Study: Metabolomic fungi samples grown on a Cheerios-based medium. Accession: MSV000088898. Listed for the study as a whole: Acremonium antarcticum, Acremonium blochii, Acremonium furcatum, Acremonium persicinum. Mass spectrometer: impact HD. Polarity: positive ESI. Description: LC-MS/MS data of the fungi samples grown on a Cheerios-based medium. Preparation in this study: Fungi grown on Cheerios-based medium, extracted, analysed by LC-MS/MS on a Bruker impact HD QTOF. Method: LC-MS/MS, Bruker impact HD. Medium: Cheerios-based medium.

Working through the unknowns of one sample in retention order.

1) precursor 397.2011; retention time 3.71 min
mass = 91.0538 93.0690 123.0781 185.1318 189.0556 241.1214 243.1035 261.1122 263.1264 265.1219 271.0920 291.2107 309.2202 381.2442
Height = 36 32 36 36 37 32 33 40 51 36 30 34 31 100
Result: Tentative composition C24H29O5+.
Chance of each structure for C24H28O5 [M+H]+: Fukanefurochromone A, CC(C)=CC(=O)CC(C)=CCCC1(C)Oc2oc3cc(O)ccc3c(=O)c2C1C (0.12); none of these (0.88)
Assigned peaks: m/z 91.0538 C7H7+; m/z 93.0690 C7H9+; m/z 185.1318 C14H17+; m/z 241.1214 C16H17O2+; m/z 261.1122 C15H17O4+; m/z 263.1264 C15H19O4+; m/z 265.1219 C18H17O2+; m/z 291.2107 C22H27+; m/z 309.2202 C22H29O+ (loss of C2O4)

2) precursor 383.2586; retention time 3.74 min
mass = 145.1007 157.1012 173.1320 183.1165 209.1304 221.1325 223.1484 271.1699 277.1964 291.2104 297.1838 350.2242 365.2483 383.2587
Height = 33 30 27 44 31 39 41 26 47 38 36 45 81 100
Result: Composition C25H35O3+; not identified further.
Assigned peaks: m/z 145.1007 C11H13+; m/z 157.1012 C12H13+; m/z 173.1320 C13H17+; m/z 183.1165 C14H15+; m/z 221.1325 C17H17+; m/z 291.2104 C22H27+ (loss of C3H8O3); m/z 297.1838 C20H25O2+ (loss of C5H10O); m/z 350.2242 C24H30O2+•; m/z 383.2587 C25H35O3+ (precursor)

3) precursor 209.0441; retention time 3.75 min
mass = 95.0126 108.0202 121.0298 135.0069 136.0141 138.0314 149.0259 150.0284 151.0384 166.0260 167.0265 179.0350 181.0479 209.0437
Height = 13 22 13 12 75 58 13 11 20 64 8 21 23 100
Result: Tentative composition C10H9O5+. The call may need more than this one scan.
Chance of each structure: 5,6-dimethoxy-1-benzofuran-4,7-dione, COC1=C(OC)C(=O)c2occc2C1=O as [M+H]+ (0.07); COC(=O)c1cc(O)cc(OC)c1C(=O)O as [M+H-H2O]+ (in silico) (0.06); 4,6-dimethoxy-1-benzofuran-2,3-dione, COc1cc(OC)c2c(c1)OC(=O)C2=O as [M+H]+ (0.04); none of these (0.83)
Assigned peaks: m/z 95.0126 C5H3O2+; m/z 108.0202 C6H4O2+•; m/z 136.0141 C7H4O3+•; m/z 138.0314 C7H6O3+•; m/z 151.0384 C8H7O3+ (loss of C2H2O2); m/z 166.0260 C8H6O4+•; m/z 181.0479 C9H9O4+ (loss of CO); m/z 209.0437 C10H9O5+ (precursor)

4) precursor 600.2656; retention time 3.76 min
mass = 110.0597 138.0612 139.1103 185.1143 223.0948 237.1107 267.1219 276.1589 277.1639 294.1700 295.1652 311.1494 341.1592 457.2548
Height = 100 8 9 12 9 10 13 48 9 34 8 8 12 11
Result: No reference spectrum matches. No confident formula. Mass differences fit C12H20O10 to 276.1589. Low-mass fragments fit 110.0597 C6H8NO+.

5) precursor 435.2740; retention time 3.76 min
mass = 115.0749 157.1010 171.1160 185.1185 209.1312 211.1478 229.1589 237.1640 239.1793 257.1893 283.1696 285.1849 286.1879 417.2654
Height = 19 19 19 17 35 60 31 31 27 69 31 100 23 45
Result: Tentative composition C25H39O6+.
Assigned peaks: m/z 115.0749 C6H11O2+; m/z 157.1010 C12H13+; m/z 171.1160 C13H15+; m/z 209.1312 C16H17+; m/z 211.1478 C16H19+; m/z 239.1793 C18H23+; m/z 257.1893 C18H25O+; m/z 285.1849 C19H25O2+

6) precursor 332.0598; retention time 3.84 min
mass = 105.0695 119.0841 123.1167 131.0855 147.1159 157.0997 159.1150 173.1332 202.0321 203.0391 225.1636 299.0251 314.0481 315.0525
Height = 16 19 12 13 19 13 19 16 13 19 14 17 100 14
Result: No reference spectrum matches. No confident formula. Mass differences fit H2O to 314.0481. Low-mass fragments fit 131.0855 C10H11+, 123.1167 C9H15+, 105.0695 C8H9+.

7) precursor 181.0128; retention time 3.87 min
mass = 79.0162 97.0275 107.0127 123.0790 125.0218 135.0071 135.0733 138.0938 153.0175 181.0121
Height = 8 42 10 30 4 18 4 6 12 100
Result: Likely formula C8H4O5 ([M+H]+, ion C8H5O5+).
Chance of each structure for C8H4O5 [M+H]+: 5-hydroxy-1,4-benzodioxine-2,3-dione, O=c1oc2cccc(O)c2oc1=O (0.20); 5,6-dihydroxy-1-benzofuran-2,3-dione, O=C1Oc2cc(O)c(O)cc2C1=O (0.09); 2,3,4-trihydroxybicyclo[4.2.0]octa-1,3,5-triene-7,8-dione, O=c1c(=O)c2c(O)c(O)c(O)cc12 (0.05); none of these (0.66)
Assigned peaks: m/z 97.0275 C5H5O2+ (loss of C3O3); m/z 153.0175 C7H5O4+ (loss of CO); m/z 181.0121 C8H5O5+ (precursor)

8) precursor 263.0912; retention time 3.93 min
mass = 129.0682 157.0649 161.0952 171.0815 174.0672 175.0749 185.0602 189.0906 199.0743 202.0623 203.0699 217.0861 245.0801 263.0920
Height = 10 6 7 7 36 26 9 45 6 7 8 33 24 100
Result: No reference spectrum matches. No confident formula. Mass differences fit H2O to 245.0801, CH2O2 to 217.0861, C2H4O2 to 203.0699, C2H2O3 to 189.0906.

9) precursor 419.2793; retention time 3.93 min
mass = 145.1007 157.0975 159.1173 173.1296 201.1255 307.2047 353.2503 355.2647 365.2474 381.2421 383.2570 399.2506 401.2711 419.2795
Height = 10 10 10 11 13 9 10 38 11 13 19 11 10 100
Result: Composition C25H39O5+; not identified further.

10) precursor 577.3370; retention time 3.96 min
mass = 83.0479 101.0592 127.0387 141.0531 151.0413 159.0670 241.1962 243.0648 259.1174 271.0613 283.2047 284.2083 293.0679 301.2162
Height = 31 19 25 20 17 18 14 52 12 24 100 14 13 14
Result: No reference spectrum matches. No confident formula. Low-mass fragments fit 127.0387 C6H7O3+, 101.0592 C5H9O2+.

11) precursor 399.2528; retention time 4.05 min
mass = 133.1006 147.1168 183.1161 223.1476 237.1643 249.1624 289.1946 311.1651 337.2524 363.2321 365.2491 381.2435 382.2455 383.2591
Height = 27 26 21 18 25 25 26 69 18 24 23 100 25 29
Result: Composition C25H35O4+; not identified further.
Assigned peaks: m/z 133.1006 C10H13+; m/z 147.1168 C11H15+; m/z 183.1161 C14H15+; m/z 223.1476 C17H19+; m/z 249.1624 C19H21+; m/z 289.1946 C22H25+; m/z 337.2524 C24H33O+ (loss of CH2O3)

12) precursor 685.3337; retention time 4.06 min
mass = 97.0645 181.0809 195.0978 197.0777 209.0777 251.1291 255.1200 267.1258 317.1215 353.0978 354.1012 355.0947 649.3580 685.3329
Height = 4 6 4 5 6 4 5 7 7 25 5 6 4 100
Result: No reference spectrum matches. No confident formula. Low-mass fragments fit 97.0645 C6H9O+.

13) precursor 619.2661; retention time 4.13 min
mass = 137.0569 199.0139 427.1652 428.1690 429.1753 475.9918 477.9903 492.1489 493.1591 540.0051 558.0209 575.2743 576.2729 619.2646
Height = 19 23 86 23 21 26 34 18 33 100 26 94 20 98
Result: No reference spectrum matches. No confident formula. Mass differences fit CO2 to 575.2743.

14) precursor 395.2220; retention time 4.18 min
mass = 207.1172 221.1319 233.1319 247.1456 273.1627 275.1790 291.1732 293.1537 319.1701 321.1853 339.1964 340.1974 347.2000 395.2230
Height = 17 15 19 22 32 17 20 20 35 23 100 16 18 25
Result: Tentative composition C25H31O4+.

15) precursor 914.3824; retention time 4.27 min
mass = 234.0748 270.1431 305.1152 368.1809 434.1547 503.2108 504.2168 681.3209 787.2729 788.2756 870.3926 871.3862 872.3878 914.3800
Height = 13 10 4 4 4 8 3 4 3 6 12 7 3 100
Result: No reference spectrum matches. No confident formula.

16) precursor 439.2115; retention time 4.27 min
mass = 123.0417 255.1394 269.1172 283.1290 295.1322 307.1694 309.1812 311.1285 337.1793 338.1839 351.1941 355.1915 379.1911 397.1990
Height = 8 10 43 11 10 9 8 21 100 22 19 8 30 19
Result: Tentative composition C26H31O6+. Another ion of the same compound would help confirm this.
Assigned peaks: m/z 269.1172 C17H17O3+; m/z 295.1322 C19H19O3+; m/z 307.1694 C21H23O2+; m/z 337.1793 C22H25O3+; m/z 351.1941 C23H27O3+ (loss of C3H4O3); m/z 397.1990 C24H29O5+ (loss of C2H2O)

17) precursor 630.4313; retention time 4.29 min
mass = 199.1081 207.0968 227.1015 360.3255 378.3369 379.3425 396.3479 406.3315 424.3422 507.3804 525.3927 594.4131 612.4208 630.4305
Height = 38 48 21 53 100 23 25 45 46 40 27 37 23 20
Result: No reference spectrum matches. No confident formula.

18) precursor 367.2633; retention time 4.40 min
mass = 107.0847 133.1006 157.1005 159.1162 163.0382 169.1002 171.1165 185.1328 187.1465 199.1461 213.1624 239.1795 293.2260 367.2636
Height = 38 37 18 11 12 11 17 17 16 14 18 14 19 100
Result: Tentative composition C25H35O2+.
Assigned peaks: m/z 107.0847 C8H11+; m/z 133.1006 C10H13+; m/z 157.1005 C12H13+; m/z 159.1162 C12H15+; m/z 169.1002 C13H13+; m/z 171.1165 C13H15+; m/z 187.1465 C14H19+; m/z 213.1624 C16H21+; m/z 239.1795 C18H23+; m/z 293.2260 C22H29+ (loss of C3H6O2); m/z 367.2636 C25H35O2+ (precursor)

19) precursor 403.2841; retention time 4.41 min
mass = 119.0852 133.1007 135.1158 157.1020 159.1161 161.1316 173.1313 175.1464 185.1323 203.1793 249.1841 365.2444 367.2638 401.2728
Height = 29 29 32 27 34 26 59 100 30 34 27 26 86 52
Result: Composition C25H39O4+; not identified further.

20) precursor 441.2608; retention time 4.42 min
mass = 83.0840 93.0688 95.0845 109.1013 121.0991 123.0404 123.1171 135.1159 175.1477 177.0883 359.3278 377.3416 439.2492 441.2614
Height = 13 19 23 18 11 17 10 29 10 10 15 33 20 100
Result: Tentative composition C25H38NaO5+.

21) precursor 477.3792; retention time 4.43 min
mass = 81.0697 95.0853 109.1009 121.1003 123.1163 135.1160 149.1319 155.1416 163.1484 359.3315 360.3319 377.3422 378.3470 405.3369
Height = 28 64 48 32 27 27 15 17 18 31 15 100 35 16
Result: Likely formula C26H52O7 ([M+H]+, ion C26H53O7+).
Assigned peaks: m/z 81.0697 C6H9+; m/z 95.0853 C7H11+; m/z 109.1009 C8H13+; m/z 121.1003 C9H13+; m/z 123.1163 C9H15+; m/z 135.1160 C10H15+; m/z 149.1319 C11H17+; m/z 155.1416 C10H19O+; m/z 163.1484 C12H19+

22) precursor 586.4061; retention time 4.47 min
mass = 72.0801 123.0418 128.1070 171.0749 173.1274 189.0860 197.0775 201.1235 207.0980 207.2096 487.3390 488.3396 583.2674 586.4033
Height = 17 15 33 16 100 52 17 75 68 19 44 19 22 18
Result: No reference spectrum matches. No confident formula. Low-mass fragments fit 128.1070 C7H14NO+, 72.0801 C4H10N+.

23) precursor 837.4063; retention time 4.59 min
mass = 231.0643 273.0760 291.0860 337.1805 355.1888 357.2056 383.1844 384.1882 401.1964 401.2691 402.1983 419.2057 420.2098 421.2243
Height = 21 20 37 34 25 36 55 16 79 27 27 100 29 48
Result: Tentative composition C46H61O14+. Another ion of the same compound would help confirm this.
Assigned peaks: m/z 231.0643 C13H11O4+; m/z 291.0860 C15H15O6+; m/z 355.1888 C22H27O4+; m/z 357.2056 C22H29O4+; m/z 383.1844 C23H27O5+; m/z 419.2057 C23H31O7+

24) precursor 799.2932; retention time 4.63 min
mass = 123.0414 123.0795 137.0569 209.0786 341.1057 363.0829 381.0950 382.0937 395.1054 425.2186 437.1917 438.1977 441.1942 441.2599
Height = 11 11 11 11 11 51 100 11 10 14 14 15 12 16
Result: Tentative composition C42H48NaO14+.
Assigned peaks: m/z 123.0795 C8H11O+; m/z 137.0569 C6H10NaO2+; m/z 341.1057 C12H21O11+; m/z 363.0829 C19H16NaO6+; m/z 381.0950 C21H17O7+; m/z 382.0937 C26H15NaO2+•; m/z 395.1054 C29H15O2+; m/z 437.1917 C24H30NaO6+

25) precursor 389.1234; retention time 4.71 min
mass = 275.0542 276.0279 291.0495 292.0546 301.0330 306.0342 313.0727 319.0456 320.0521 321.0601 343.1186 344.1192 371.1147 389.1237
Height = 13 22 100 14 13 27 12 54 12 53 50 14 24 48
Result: Tentative composition C20H21O8+. A better scan would help confirm this.

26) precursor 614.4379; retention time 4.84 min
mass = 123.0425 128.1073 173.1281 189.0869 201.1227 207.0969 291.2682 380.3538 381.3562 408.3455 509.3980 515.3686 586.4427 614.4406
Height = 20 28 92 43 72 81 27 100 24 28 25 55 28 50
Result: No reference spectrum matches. No confident formula. Mass differences fit CO to 586.4427. Low-mass fragments fit 173.1281 C8H17N2O2+.

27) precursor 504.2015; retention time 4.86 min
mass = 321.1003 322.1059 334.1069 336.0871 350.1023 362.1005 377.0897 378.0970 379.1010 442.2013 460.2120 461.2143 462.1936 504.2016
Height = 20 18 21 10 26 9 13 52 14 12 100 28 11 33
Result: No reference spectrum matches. No confident formula.

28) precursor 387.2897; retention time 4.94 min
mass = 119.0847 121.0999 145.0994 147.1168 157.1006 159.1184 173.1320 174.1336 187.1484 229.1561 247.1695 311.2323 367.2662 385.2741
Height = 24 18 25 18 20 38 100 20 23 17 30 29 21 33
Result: Composition C25H39O3+; not identified further.

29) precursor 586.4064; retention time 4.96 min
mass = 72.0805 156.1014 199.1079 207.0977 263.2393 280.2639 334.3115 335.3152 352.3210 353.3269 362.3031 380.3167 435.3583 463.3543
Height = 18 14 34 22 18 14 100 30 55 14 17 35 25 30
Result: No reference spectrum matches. No confident formula. Low-mass fragments fit 156.1014 C8H14NO2+, 72.0805 C4H10N+.
